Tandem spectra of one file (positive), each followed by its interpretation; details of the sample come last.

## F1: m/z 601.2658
> 25 % at m/z 299.140, 303.134 [C16H19N2O4+].
5–25 % at m/z 300.138 [C21H18NO+], 285.123, 383.968, 554.009, 361.970, 288.140 [C20H18NO+], 301.150 [C12H21N4O5+], 330.076, 538.909, 313.045 [C15H9N2O6+], 502.237 [C29H32N3O5+ loss of C4H5NO2], 315.063, 539.153, 515.137, 306.154 [C13H24NO7+].
≤ 5 % at m/z 504.007, 423.319, 557.229 [C32H33N2O7+ loss of CH4N2], 196.096 [C10H14NO3+], 423.121, 431.894, 598.004, 394.806, 415.044, 498.847, 531.927, 303.978, 479.121, 481.114, 488.759, 284.862, 489.092, 518.983, 558.896.
Which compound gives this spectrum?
Ion formula probably C33H37N4O7+. A better scan would help confirm this. Estimated probability 0.70. Observed at 3.6 min.

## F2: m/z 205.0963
> 25 % at m/z 188.069 [C11H10NO2+ loss of NH3].
5–25 % at m/z 159.090, 189.072, 146.058, 115.050 [C4H7N2O2+ loss of C7H6], 170.065, 147.061.
≤ 5 % at m/z 171.062.
What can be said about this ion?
Tentatively Tryptophan, NC(Cc1c[nH]c2ccccc12)C(=O)O (C11H12N2O2, [M+H]+). A better scan would help confirm this. Estimated probability 0.68. Observed at 1.3 min.
Possible structures for C11H12N2O2 [M+H]+ (probability): Tryptophan, NC(Cc1c[nH]c2ccccc12)C(=O)O: 68%; none of these: 32%

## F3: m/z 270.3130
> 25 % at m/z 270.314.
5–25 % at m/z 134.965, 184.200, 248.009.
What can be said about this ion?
Ion formula probably C18H40N+. A better scan would help confirm this. Observed at 4.1 min.

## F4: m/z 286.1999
> 25 % at m/z 286.201 [precursor], 85.029 [C4H5O2+], 227.127 [C12H19O4+ loss of C3H9N].
5–25 % at m/z 228.133, 226.748.
≤ 5 % at m/z 284.071, 81.070 [C6H9+], 97.098, 283.819, 240.155, 236.929, 233.031, 247.059, 243.292.
What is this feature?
The ion is C15H28NO4+. A better scan would help confirm this. Estimated probability 0.94. Observed at 2.9 min.

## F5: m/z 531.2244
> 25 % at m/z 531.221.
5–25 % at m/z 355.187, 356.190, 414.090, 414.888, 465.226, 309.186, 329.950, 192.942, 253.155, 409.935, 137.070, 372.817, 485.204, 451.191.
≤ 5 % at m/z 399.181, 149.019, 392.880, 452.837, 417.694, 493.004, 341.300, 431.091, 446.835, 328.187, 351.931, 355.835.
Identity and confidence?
The ion is C26H36NaO10+. A better scan would help confirm this. Observed at 3.8 min.

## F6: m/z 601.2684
> 25 % at m/z 299.138, 303.136, 300.143.
5–25 % at m/z 285.119 [C11H17N4O5+], 170.095 [C12H12N+], 373.093 [C20H13N4O4+], 411.075, 301.114 [C11H17N4O6+], 224.098, 304.127, 226.102 [C6H16N3O6+], 266.908, 464.945, 488.064, 373.249.
≤ 5 % at m/z 564.825, 545.078, 304.854, 424.298, 523.049, 254.871, 272.148, 467.203, 301.158, 315.027, 113.059, 301.345, 543.190, 479.167, 504.239, 532.790, 211.118, 225.097, 473.968, 596.951, 212.129.
What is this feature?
Ion formula probably C33H37N4O7+. A better scan would help confirm this. Estimated probability 0.78. Observed at 3.6 min.

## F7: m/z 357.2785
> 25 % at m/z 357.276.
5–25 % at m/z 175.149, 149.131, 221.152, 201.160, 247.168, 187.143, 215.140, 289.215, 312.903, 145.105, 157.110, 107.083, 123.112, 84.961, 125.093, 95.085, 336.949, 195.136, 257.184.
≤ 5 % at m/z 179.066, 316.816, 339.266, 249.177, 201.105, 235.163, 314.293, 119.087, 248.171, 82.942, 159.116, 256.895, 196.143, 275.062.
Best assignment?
Ion formula probably C24H37O2+. Observed at 4.1 min.

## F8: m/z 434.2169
> 25 % at m/z 434.215 [precursor], 258.183.
5–25 % at m/z 201.126 [C14H17O+], 199.111 [C14H15O+], 376.930, 322.892, 306.969, 314.927, 286.964, 259.181, 392.856, 432.677.
≤ 5 % at m/z 348.876, 182.997.
Best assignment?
Ion formula probably C23H32NO7+. Estimated probability 0.77. Observed at 2.2 min.

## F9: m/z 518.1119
> 25 % at m/z 518.110 [precursor], 324.068, 342.078.
5–25 % at m/z 326.065, 325.073, 203.034, 343.080, 341.182, 344.073.
≤ 5 % at m/z 296.051, 250.064, 332.088, 135.003 [C2H3N2O5+], 297.052, 327.069, 397.012 [C20H10ClO7+], 299.049, 286.811, 176.022, 446.427, 472.067 [C22H16ClFN3O6+ loss of C2H6O], 270.028, 438.857, 247.004, 338.948, 268.887, 411.034 [C20H12ClN2O6+], 404.890, 481.051, 314.950, 310.838, 433.033, 288.097, 345.067, 291.931.
What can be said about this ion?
[M+H]+ of C24H21ClFN3O7; a weak lead is 1-hydroxymidazolam beta-glucuronide, O=C(O)C1OC(OCc2ncc3n2-c2ccc(Cl)cc2C(c2ccccc2F)=NC3)C(O)C(O)C1O or something close to it. Class: Benzodiazepines. Estimated probability 0.63. Observed at 2.8 min.
Possible structures for C24H21ClFN3O7 [M+H]+ (probability): 1-hydroxymidazolam beta-glucuronide, O=C(O)C1OC(OCc2ncc3n2-c2ccc(Cl)cc2C(c2ccccc2F)=NC3)C(O)C(O)C1O: 63%; 4-hydroxymidazolam beta-glucuronide, Cc1ncc2n1-c1ccc(Cl)cc1C(c1ccccc1F)=NC2OC1OC(C(=O)O)C(O)C(O)C1O: 5%; none of these: 32%

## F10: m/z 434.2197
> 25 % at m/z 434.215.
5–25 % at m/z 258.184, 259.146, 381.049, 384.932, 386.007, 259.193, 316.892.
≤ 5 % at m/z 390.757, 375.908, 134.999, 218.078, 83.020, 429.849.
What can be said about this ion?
The ion is C23H32NO7+. A better scan would help confirm this. Observed at 2.2 min.

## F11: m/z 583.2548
> 25 % at m/z 583.258 [precursor], 297.121.
5–25 % at m/z 298.122, 292.964, 252.124 [C13H18NO4+], 269.137, 507.292, 281.120, 228.069, 261.992.
≤ 5 % at m/z 211.125 [C14H15N2+], 502.833, 521.824, 126.112, 506.283, 237.100, 270.144 [C12H20N3O4+], 559.022, 158.964, 452.245, 225.099 [C9H13N4O3+], 299.135 [C12H19N4O5+], 510.236 [C31H32N3O4+ loss of C2H3NO2], 264.110, 289.173, 495.301, 310.194, 404.887, 209.105, 309.115, 411.182, 465.222, 512.965, 374.161, 386.182, 438.262.
What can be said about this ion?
Ion formula probably C33H35N4O6+. Estimated probability 0.68. Observed at 3.7 min.
Possible structures for C33H34N4O6 [M+H]+ (probability): C=Cc1c(C=C2NC(=O)C(CCC(=O)O)=C2C)[nH]c(C=c2[nH]c(=CC3=NC(=O)C(CCC(=O)O)=C3C)c(C)c2C=C)c1C: 7%; C=CC1=C(C)C(=O)NC1=Cc1[nH]c(Cc2[nH]c3c(c2CCC(=O)O)C(C)C2=C(C=C)C(=O)NC2=C3)c(CCC(=O)O)c1C: 4%; none of these: 89%

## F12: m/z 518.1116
> 25 % at m/z 518.109 [precursor], 324.071, 342.080, 326.063.
5–25 % at m/z 344.078, 203.040 [C8H9ClFN2O+], 271.857, 490.488, 324.037, 367.946, 399.012, 162.100, 402.955, 327.072, 205.034 [C7H9O7+], 305.066, 467.097.
≤ 5 % at m/z 220.027, 325.069, 492.937, 298.045, 473.201.
Annotation?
[M+H]+ of C24H21ClFN3O7; a weak lead is 1-hydroxymidazolam beta-glucuronide, O=C(O)C1OC(OCc2ncc3n2-c2ccc(Cl)cc2C(c2ccccc2F)=NC3)C(O)C(O)C1O or something close to it. Class: Benzodiazepines. Estimated probability 0.63. Observed at 2.9 min.
Possible structures for C24H21ClFN3O7 [M+H]+ (probability): 1-hydroxymidazolam beta-glucuronide, O=C(O)C1OC(OCc2ncc3n2-c2ccc(Cl)cc2C(c2ccccc2F)=NC3)C(O)C(O)C1O: 63%; 4-hydroxymidazolam beta-glucuronide, Cc1ncc2n1-c1ccc(Cl)cc1C(c1ccccc1F)=NC2OC1OC(C(=O)O)C(O)C(O)C1O: 5%; none of these: 32%

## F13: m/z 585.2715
> 25 % at m/z 585.273 [precursor].
5–25 % at m/z 568.245 [C33H34N3O6+ loss of NH3], 299.136, 285.123 [C16H17N2O3+], 569.251, 286.126.
≤ 5 % at m/z 282.112, 287.137, 495.211, 269.127, 550.237 [C33H32N3O5+ loss of H2O + NH3], 456.180 [C28H26NO5+], 225.106 [C7H17N2O6+], 570.247, 227.118 [C14H15N2O+], 496.217 [C31H30NO5+ loss of C2H7N3O], 270.097 [C12H16NO6+], 174.092 [C11H12NO+], 551.258, 396.174, 274.997, 483.102, 290.947, 411.877, 526.271 [C32H36N3O4+ loss of CHNO2], 583.211, 301.141, 566.274, 159.120, 289.149 [C11H21N4O5+], 490.523, 170.084, 300.147, 338.115, 355.139 [C18H19N4O4+], 439.508.
Best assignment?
Ion formula probably C33H37N4O6+. Class: Tetrapyrroles and derivatives. Estimated probability 0.86. Observed at 3.4 min.
Possible structures for C33H36N4O6 [M+H]+ (probability): C=CC1=C(C)C(=O)NC1=Cc1[nH]c(Cc2[nH]c(C=C3NC(=O)C(C)=C3C=C)c(C)c2CCC(=O)O)c(CCC(=O)O)c1C: 11%; C=Cc1c(Cc2[nH]c(C=c3[nH]c(O)c(CCC(=O)O)c3=C)c(C)c2C=C)[nH]c(C=c2[nH]c(O)c(CCC(=O)O)c2=C)c1C: 6%; C=Cc1c(O)[nH]c(=Cc2[nH]c(Cc3[nH]c(C=c4[nH]c(O)c(C=C)c4=C)c(C)c3CCC(=O)O)c(CCC(=O)O)c2C)c1=C: 5%; none of these: 78%

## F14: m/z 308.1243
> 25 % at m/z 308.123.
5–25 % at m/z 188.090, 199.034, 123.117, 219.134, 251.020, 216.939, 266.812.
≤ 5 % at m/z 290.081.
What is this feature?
The ion is C17H19NNaO3+. Another ion of the same compound would help confirm this. Observed at 3.9 min.

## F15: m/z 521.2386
> 25 % at m/z 345.204 [C21H29O4+], 327.194 [C21H27O3+], 346.210.
5–25 % at m/z 328.194, 299.198 [C20H27O2+], 193.118, 503.234 [C27H35O9+ loss of H2O], 473.118, 207.138 [C13H19O2+], 314.997, 344.708, 409.262, 371.767, 91.931.
≤ 5 % at m/z 245.152 [C16H21O2+], 308.120, 159.025, 123.114, 229.124 [C15H17O2+], 281.186, 406.839, 505.223, 511.012, 232.131, 285.144, 82.073, 120.985, 455.090, 142.936, 347.228, 473.334, 480.973, 358.836, 388.910, 504.220, 182.941.
What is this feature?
Likely formula C27H36O10 ([M+H]+, ion C27H37O10+). Estimated probability 0.71. Observed at 4.0 min.
Possible structures for C27H36O10 [M+H]+ (probability): CCCCCc1cc(O)c2c(c1)OC(C)(C)C1CCC(C(=O)OC3OC(C(=O)O)C(O)C(O)C3O)=CC21: 19%; none of these: 81%

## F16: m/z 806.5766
> 25 % at m/z 184.073 [C5H15NO4P+], 806.570 [precursor].
5–25 % at m/z 270.117, 633.738, 729.141, 648.927, 396.875, 746.868, 302.162, 201.083, 606.405, 185.089, 284.092, 722.976, 242.011, 758.163, 802.526, 406.830, 217.026, 578.915, 737.016.
≤ 5 % at m/z 467.037, 502.338, 506.269, 604.938, 671.190, 732.763, 477.940, 514.091, 689.032, 804.417, 678.684, 786.811, 791.420, 376.254, 762.162.
Which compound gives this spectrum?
Tentatively the lipid PC 38:6 (C46H80NO8P, [M+H]+). A better scan would help confirm this. Estimated probability 0.64. Observed at 4.3 min.

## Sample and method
Organism: Homo sapiens
MS platform: maXis
Preparation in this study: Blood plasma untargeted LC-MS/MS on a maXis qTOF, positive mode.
Sample: time: 060 min after dosing; clinical group: after antibiotics; method: LC-MS/MS positive mode maXis; treatment: probe drugs (omeprazole, dextromethorphan, caffeine, midazolam); material: blood plasma
Title: INN - Drug Metabolism Blood
Tags: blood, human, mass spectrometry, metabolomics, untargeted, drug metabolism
